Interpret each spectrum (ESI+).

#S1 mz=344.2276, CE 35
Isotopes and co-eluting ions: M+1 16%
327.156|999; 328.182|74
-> Composition C14H34NO8+; not identified further. This scan alone may not settle the call. Some main peaks are unassigned, so the spectrum may be mixed. tR 25.6 min.

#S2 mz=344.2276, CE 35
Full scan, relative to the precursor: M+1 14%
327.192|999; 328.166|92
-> Composition C14H34NO8+; not identified further. This scan alone may not settle the call. Some main peaks are unassigned, so the spectrum may be mixed. tR 25.6 min.

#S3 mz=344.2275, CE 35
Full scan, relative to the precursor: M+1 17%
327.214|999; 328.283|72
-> Composition C14H34NO8+; not identified further. This scan alone may not settle the call. Some main peaks are unassigned, so the spectrum may be mixed. tR 25.6 min.

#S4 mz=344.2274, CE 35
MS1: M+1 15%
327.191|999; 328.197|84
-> Composition C14H34NO8+; not identified further. This scan alone may not settle the call. tR 25.6 min.

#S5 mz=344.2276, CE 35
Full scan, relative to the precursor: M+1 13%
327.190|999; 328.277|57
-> Composition C14H34NO8+; not identified further. This scan alone may not settle the call. tR 25.6 min.

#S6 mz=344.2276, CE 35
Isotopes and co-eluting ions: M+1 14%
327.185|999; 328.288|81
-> Composition C14H34NO8+; not identified further. This scan alone may not settle the call. Some main peaks are unassigned, so the spectrum may be mixed. tR 25.5 min.

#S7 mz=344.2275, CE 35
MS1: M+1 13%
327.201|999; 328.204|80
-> Mass differences fit NH3 to 327.201. C14H30O8, seen as [M+NH4]+; assigned to heptaethylene glycol, OCCOCCOCCOCCOCCOCCOCCO. Class: Organooxygen compounds. Estimated probability 0.95. tR 25.6 min.
Possible structures for C14H30O8 [M+NH4]+ (probability): heptaethylene glycol, OCCOCCOCCOCCOCCOCCOCCO, p=0.95; none of these, p=0.05

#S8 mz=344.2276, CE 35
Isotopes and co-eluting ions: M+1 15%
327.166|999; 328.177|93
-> Composition C14H34NO8+; not identified further. This scan alone may not settle the call. Some main peaks are unassigned, so the spectrum may be mixed. tR 25.5 min.

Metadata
Instrument: LTQ-FT (Thermo Fisher Scientific)
Run details: a blank or control run
Project: Lotus japonicus flower metabolite analysis
